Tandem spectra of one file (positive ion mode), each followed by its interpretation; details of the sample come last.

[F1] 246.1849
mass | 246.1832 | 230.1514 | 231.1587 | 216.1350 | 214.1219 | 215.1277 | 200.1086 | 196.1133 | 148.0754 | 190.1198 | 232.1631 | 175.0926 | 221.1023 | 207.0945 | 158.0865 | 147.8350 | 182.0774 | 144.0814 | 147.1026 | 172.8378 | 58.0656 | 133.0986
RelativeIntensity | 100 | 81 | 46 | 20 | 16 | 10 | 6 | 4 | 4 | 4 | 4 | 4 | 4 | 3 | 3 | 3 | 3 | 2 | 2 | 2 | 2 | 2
ion | precursor | C15H20NO+ (loss of CH4) | - | - | - | - | - | - | C9H10NO+ (loss of C7H14) | - | - | - | - | - | - | - | - | - | - | - | - | -
Annotation: Tentative composition C16H24NO+. A better scan would help confirm this. Estimated probability 0.66. It comes off at 389 s.

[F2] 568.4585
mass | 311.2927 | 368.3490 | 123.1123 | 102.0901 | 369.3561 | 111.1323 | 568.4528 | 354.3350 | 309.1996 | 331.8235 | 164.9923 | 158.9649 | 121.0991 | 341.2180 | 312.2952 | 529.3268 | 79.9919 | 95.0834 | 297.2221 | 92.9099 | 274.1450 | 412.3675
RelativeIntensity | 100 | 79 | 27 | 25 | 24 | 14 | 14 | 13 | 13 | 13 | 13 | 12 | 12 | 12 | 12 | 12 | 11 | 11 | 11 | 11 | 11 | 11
ion | C20H39O2+ | C23H46NO2+ | - | C5H12NO+ | - | - | precursor | C22H44NO2+ | - | - | - | - | C9H13+ | - | - | - | - | C7H11+ | C21H29O+ | - | C16H20NO3+ | -
Annotation: Tentative composition C33H62NO6+. Estimated probability 0.57. It comes off at 393 s.

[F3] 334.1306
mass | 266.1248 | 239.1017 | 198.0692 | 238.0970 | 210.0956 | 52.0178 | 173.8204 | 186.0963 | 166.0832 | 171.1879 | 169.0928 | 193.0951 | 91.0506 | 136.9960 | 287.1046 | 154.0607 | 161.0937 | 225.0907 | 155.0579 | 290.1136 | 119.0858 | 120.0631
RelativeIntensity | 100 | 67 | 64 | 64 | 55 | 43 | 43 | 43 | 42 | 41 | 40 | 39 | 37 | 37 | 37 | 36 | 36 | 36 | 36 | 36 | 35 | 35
ion | - | - | - | - | - | C3H2N+ | - | C9H16NOS+ | C7H13NNaO2+ | - | - | - | - | - | - | - | - | C10H18NaO2S+ | - | - | C9H11+ | -
Annotation: Tentative composition C12H25NNaO6S+. This spectrum alone may not be enough to confirm it. Estimated probability 0.59. It comes off at 395 s.

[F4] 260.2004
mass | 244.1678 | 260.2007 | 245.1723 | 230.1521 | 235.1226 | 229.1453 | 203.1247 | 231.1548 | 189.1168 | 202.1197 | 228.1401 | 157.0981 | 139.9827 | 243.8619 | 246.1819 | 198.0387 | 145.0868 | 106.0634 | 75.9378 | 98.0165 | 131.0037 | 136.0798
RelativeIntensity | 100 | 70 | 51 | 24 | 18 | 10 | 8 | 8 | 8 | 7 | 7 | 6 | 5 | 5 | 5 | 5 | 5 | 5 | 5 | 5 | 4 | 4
ion | C16H22NO+ (loss of CH4) | precursor | - | C15H20NO+ (loss of C2H6) | - | - | - | - | - | C13H16NO+ (loss of C4H10) | - | - | - | - | C16H24NO+ (loss of CH2) | - | - | C7H8N+ | - | - | - | -
Annotation: Likely formula C17H25NO ([M+H]+, ion C17H26NO+). Estimated probability 0.80. It comes off at 407 s.

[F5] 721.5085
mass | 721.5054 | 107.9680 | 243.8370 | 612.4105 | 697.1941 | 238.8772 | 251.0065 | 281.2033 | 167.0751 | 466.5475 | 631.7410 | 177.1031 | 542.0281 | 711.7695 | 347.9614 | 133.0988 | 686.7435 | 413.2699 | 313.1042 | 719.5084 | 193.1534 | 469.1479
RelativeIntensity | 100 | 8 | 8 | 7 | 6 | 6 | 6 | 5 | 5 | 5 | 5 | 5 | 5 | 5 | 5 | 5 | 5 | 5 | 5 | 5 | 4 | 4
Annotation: Tentative composition C44H70N2O4P+. Another ion of the same compound would help confirm this. It comes off at 408 s.

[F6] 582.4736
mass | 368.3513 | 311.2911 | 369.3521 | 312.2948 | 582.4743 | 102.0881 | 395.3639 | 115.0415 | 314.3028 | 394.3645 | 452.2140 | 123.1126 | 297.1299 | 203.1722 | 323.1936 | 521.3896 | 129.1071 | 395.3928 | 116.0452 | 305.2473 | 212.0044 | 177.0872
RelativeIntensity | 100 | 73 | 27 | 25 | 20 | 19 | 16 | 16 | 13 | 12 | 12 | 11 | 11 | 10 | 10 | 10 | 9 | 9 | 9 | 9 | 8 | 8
ion | C23H46NO2+ | C20H39O2+ | - | - | precursor | - | - | - | C19H40NO2+ | C25H48NO2+ | - | - | - | - | - | - | - | - | - | C20H33O2+ | - | -
Annotation: Tentative composition C34H64NO6+. A better scan would help confirm this. Estimated probability 0.89. It comes off at 409 s.

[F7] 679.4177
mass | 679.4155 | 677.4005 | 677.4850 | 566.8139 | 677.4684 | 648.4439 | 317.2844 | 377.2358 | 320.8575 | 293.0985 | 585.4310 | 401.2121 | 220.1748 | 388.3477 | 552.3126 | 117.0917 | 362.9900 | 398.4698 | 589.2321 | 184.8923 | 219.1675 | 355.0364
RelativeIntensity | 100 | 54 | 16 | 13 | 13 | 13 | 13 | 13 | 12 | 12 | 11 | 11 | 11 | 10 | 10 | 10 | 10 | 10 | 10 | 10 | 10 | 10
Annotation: Tentative composition C39H60NaO8+. Another ion of the same compound would help confirm this. It comes off at 420 s.

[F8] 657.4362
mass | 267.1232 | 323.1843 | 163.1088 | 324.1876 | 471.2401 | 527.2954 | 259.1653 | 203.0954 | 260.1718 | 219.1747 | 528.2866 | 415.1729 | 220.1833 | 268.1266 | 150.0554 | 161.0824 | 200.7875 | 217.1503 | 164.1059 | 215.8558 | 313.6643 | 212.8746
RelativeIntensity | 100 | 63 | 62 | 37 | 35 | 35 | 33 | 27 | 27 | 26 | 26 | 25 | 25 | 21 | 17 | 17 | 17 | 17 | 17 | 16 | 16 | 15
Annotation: Tentative composition C39H61O8+. A better scan would help confirm this. It comes off at 420 s.

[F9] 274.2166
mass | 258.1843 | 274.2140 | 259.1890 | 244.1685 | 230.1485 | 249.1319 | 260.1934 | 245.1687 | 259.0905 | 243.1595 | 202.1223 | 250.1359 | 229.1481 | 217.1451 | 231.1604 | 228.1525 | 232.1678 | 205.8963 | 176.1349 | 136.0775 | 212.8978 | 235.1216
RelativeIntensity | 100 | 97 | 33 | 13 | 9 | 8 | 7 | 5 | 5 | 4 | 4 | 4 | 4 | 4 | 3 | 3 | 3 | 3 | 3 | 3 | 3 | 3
ion | C17H24NO+ (loss of CH4) | precursor | - | C16H22NO+ (loss of C2H6) | - | - | - | - | - | - | - | - | - | - | - | - | - | - | - | - | - | -
Annotation: Likely formula C18H27NO ([M+H]+, ion C18H28NO+). A better scan would help confirm this. Estimated probability 0.81. It comes off at 426 s.
Structure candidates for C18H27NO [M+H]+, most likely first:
  5,7-ditert-butyl-2-propan-2-yl-1,3-benzoxazole, CC(C)c1nc2cc(C(C)(C)C)cc(C(C)(C)C)c2o1 22%
  CC(C)(C)c1cc(C2=NCCC2)cc(C(C)(C)C)c1O (in silico) 10%
  4,7-ditert-butyl-5-propan-2-ylfuro[2,3-c]pyridine, CC(C)c1nc(C(C)(C)C)c2occc2c1C(C)(C)C 3%
  other 65%

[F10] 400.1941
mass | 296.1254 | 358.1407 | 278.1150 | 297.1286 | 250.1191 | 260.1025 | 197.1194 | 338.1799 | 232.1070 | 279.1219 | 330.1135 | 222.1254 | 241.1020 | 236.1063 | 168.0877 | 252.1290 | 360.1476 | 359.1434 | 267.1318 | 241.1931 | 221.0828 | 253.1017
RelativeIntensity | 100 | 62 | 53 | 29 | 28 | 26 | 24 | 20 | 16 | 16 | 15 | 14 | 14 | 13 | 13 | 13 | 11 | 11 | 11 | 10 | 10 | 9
ion | C18H18NO3+ | - | C18H16NO2+ | - | C17H16NO+ | - | - | - | - | C19H19S+ | C18H20NO3S+ (loss of C5H10) | C16H16N+ | C16H17S+ | C16H14NO+ | - | - | - | - | - | C18H25+ | - | -
Annotation: Likely CCCOC(=O)c1c(-c2ccccc2)nc(CC)c(C(=O)SCC)c1CCC (C23H29NO3S, [M+H]+). Estimated probability 0.79. It comes off at 432 s.
Structure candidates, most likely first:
  CCCOC(=O)c1c(-c2ccccc2)nc(CC)c(C(=O)SCC)c1CCC as [M+H]+ 79%
  CCCOC(=O)c1c(CC)c(C(=O)SCC)c(CC)[n+](C)c1-c1ccccc1 as [M]+ 5%
  other 16%

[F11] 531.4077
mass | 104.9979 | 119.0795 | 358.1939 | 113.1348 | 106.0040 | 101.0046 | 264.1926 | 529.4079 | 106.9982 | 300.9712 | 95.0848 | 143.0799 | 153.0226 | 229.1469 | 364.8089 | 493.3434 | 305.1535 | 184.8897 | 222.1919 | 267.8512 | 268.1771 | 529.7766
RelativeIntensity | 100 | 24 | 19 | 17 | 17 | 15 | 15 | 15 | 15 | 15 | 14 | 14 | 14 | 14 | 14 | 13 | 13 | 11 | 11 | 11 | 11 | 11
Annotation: Likely Didodecyl 3,3'-sulphinylbispropionate, CCCCCCCCCCCCOC(=O)CC[S+]([O-])CCC(=O)OCCCCCCCCCCCC or a close isomer (C30H58O5S, [M+H]+). It comes off at 433 s.

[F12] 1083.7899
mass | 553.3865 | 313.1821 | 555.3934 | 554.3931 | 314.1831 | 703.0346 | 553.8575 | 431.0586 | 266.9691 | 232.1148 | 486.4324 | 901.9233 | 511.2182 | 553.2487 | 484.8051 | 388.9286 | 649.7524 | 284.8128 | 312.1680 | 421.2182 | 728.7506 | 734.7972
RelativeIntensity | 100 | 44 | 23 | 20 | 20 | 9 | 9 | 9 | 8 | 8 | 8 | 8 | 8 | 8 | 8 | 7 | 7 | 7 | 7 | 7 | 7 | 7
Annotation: Tentative composition C66H108NaO10+. Another ion of the same compound would help confirm this. Some main peaks are unassigned, so the spectrum may be mixed. It comes off at 435 s.

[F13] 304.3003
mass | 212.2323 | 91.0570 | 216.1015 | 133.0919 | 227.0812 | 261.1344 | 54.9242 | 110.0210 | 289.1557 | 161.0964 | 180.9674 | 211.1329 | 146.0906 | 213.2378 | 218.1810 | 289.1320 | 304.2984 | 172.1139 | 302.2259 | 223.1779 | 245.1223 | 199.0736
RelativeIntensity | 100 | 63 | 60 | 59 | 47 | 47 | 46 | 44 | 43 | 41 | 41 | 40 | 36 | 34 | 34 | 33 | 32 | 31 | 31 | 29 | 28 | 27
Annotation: Tentative composition C21H38N+. Some main peaks are unassigned, so the spectrum may be mixed. It comes off at 437 s.

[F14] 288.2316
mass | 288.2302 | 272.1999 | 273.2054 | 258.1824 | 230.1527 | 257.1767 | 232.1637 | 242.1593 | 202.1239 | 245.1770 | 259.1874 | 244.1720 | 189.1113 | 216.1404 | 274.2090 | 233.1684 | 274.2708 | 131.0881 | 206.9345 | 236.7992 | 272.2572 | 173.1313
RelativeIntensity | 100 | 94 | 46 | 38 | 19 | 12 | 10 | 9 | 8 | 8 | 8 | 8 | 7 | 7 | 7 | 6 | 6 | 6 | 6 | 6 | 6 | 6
ion | precursor | C18H26NO+ (loss of CH4) | - | C17H24NO+ (loss of C2H6) | C15H20NO+ (loss of C4H10) | - | - | - | C13H16NO+ (loss of C6H14) | - | - | - | - | - | - | - | - | - | - | - | - | C13H17+
Annotation: Tentative composition C19H30NO+. A better scan would help confirm this. Estimated probability 0.53. It comes off at 440 s.

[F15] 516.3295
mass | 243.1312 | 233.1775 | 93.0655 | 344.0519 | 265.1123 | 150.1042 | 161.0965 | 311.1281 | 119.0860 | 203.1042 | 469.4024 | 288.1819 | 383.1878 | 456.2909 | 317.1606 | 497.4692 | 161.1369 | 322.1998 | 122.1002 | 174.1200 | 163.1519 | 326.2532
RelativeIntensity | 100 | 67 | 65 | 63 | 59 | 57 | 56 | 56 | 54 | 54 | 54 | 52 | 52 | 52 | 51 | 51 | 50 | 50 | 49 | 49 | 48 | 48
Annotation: Tentative composition C28H47NNaO6+. A better scan would help confirm this. It comes off at 441 s.

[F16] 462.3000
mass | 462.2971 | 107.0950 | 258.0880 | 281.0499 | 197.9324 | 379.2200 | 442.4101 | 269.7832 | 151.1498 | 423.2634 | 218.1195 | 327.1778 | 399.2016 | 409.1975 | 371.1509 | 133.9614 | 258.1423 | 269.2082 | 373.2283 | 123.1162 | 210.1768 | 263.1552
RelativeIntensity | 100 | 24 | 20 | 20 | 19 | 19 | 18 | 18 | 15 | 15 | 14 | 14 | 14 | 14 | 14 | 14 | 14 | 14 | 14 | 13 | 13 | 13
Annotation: Tentative composition C28H41NNaO3+. Another ion of the same compound would help confirm this. Some main peaks are unassigned, so the spectrum may be mixed. It comes off at 441 s.

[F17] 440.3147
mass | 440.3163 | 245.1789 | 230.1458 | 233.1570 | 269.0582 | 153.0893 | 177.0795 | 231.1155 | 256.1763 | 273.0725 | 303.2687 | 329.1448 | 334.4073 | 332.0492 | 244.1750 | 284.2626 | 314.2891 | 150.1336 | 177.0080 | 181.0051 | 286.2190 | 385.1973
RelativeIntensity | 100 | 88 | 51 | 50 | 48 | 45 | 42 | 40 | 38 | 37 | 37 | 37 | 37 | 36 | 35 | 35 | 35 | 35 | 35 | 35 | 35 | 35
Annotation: Tentative composition C28H42NO3+. A better scan would help confirm this. Some main peaks are unassigned, so the spectrum may be mixed. It comes off at 442 s.

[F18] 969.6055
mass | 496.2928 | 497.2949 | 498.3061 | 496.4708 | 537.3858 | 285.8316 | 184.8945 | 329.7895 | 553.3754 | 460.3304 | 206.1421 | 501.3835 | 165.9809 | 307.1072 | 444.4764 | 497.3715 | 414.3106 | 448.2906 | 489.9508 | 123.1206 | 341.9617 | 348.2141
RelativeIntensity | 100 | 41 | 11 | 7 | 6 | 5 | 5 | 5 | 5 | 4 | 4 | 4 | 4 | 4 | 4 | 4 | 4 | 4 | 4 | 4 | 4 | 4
ion | - | - | - | C31H62NO3+ | - | - | - | - | - | - | - | - | - | - | - | - | - | - | - | - | - | -
Annotation: Tentative composition C56H88N2NaO6P2+. Another ion of the same compound would help confirm this. Estimated probability 0.65. It comes off at 445 s.

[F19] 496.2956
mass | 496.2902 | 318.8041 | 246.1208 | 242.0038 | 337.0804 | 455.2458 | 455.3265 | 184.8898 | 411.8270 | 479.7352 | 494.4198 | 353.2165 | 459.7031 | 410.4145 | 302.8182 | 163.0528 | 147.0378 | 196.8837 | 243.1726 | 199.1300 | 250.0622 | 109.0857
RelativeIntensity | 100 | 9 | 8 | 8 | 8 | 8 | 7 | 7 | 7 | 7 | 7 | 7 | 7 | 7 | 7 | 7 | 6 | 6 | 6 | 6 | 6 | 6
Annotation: Tentative composition C28H44NNaO3P+. Another ion of the same compound would help confirm this. It comes off at 445 s.

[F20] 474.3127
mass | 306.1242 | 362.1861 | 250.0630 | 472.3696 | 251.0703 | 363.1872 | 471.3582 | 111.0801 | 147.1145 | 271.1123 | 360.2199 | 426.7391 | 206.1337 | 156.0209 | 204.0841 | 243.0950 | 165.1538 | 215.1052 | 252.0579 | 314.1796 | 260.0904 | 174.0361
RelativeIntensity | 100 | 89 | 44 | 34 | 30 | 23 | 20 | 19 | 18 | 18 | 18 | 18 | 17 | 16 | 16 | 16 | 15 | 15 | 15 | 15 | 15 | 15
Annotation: Tentative composition C28H45NO3P+. A better scan would help confirm this. It comes off at 446 s.

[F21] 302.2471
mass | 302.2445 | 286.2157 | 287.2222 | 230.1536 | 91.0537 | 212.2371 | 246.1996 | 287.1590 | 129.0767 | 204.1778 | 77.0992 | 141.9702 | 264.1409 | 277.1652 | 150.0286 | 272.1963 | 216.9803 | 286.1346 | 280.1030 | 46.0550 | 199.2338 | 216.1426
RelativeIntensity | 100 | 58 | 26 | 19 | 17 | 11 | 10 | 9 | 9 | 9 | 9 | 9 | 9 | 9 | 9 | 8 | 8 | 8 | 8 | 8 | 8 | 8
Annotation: Tentative composition C20H32NO+. It comes off at 454 s.

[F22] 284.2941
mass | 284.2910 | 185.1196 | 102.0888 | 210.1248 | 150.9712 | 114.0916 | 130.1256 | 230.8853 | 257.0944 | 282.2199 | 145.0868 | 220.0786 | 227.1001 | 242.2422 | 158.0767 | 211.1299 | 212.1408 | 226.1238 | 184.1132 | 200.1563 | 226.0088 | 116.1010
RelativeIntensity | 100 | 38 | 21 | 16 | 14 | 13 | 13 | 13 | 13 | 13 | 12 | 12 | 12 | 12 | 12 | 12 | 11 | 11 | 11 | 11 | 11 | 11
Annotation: Tentative composition C18H38NO+. A better scan would help confirm this. Some main peaks are unassigned, so the spectrum may be mixed. It comes off at 455 s.

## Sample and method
Mass spectrometer: maXis
Dose: 10 µM
Extract: methanol
Run type: standard
Data set: NIH Pharmacologically Active Library
